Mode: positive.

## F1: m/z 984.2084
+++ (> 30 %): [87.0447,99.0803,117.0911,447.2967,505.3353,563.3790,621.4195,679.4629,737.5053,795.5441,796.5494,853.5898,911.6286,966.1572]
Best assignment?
By mass alone: 117.0911 C6H13O2+, 99.0803 C6H11O+. It comes off at 602 s.

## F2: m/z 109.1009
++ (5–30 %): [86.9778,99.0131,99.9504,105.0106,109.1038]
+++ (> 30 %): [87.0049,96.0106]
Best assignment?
The ion is C8H13+. May be an in-source fragment. Much of the strong signal is not assigned to this ion. It comes off at 709 s.

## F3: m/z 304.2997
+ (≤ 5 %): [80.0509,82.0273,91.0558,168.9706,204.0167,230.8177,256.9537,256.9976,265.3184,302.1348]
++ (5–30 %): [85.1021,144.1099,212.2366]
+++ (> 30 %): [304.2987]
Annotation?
Ion formula probably C21H38N+. It comes off at 651 s.

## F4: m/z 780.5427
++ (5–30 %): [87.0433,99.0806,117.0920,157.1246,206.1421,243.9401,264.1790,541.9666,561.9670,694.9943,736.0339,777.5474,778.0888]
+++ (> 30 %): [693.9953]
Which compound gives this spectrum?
By mass alone: 99.0806 C6H11O+. It comes off at 567 s.

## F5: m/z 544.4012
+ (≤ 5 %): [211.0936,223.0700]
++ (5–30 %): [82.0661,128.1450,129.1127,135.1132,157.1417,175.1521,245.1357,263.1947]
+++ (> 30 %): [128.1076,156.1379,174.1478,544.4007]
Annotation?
By mass alone: 156.1379 C9H18NO+, 135.1132 C5H15N2O2+. It comes off at 443 s.

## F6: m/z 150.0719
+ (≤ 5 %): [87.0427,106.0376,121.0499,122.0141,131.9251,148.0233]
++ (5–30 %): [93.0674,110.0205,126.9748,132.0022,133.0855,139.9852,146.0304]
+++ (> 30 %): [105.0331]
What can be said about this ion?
Unassigned. It comes off at 778 s.

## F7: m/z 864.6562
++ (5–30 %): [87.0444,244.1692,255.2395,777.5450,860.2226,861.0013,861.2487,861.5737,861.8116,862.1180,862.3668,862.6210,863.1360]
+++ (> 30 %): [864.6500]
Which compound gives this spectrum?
Ion formula probably C48H91NNaO10+. Another ion of the same compound would help confirm this. It comes off at 593 s.

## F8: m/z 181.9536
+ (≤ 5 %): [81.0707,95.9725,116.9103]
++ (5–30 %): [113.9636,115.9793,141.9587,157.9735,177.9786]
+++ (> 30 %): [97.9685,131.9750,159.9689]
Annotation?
Reads as inorganic or metal-containing ion. Confidence 0.80. It comes off at 734 s.

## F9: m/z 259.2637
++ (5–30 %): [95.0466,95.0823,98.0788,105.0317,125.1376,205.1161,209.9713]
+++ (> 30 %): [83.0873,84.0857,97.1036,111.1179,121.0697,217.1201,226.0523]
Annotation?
No confident match or formula. It comes off at 350 s.

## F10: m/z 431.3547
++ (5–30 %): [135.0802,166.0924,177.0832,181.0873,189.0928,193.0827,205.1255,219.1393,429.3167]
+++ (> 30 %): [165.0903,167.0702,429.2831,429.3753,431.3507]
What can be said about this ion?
By mass alone: 167.0702 C9H11O3+, 135.0802 C9H11O+. It comes off at 552 s.

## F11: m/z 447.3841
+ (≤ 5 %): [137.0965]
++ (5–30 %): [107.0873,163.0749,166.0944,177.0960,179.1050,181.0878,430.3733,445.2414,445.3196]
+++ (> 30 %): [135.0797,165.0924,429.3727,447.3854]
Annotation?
Ion formula probably C29H51O3+. Another ion of the same compound would help confirm this. It comes off at 569 s.

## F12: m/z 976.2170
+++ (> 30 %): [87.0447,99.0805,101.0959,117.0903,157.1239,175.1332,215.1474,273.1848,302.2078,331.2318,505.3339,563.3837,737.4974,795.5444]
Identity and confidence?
By mass alone: 101.0959 C6H13O+, 99.0805 C6H11O+. It comes off at 602 s.

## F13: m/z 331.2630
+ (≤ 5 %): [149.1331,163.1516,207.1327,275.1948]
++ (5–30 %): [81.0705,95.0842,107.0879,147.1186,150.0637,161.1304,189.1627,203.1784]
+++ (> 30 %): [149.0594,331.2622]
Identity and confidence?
The ion is C22H35O2+. It comes off at 437 s.

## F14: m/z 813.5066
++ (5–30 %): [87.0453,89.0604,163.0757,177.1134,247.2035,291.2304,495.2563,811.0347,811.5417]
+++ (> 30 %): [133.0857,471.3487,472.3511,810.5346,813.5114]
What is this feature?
By mass alone: 133.0857 C6H13O3+. It comes off at 364 s.

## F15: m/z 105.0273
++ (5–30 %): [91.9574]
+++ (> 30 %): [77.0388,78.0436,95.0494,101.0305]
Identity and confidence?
No annotation. It comes off at 709 s.

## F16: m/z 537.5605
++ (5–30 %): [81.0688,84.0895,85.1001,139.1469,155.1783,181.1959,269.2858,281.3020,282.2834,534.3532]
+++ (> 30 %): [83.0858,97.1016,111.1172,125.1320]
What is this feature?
Likely formula C36H72O2 ([M+H]+, ion C36H73O2+). Confidence 0.80. It comes off at 480 s.
Assigned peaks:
83.0858 C6H11+
97.1016 C7H13+
111.1172 C8H15+
125.1320 C9H17+
181.1959 C13H25+

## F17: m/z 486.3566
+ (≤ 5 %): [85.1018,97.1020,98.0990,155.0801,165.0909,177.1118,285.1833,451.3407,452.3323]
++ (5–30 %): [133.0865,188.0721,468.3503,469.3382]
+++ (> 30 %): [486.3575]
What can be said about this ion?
Ion formula probably C30H48NO4+. A better scan would help confirm this. It comes off at 378 s.

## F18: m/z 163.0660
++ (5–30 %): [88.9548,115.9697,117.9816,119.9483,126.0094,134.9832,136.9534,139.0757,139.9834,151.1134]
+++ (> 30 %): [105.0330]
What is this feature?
No annotation. It comes off at 733 s.

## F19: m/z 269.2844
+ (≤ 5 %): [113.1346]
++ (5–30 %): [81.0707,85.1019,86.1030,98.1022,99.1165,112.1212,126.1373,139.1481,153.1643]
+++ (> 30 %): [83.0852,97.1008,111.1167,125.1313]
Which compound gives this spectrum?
The ion is C18H37O+. Confidence 1.00. It comes off at 480 s.
Assigned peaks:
81.0707 C6H9+ (loss of C12H28O)
83.0852 C6H11+ (loss of C12H26O)
85.1019 C6H13+ (loss of C12H24O)
97.1008 C7H13+ (loss of C11H24O)
99.1165 C7H15+ (loss of C11H22O)
111.1167 C8H15+ (loss of C10H22O)
139.1481 C10H19+ (loss of C8H18O)
153.1643 C11H21+ (loss of C7H16O)

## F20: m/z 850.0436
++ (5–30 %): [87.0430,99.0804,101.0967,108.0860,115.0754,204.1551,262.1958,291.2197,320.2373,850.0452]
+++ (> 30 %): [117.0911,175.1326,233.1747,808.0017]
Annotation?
By mass alone: 117.0911 C6H13O2+, 115.0754 C6H11O2+, 99.0804 C6H11O+. It comes off at 549 s.

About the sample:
Species: Homo sapiens
Acquired on: maXis
Sample metadata: material: feces
Project: Danone fermentation study
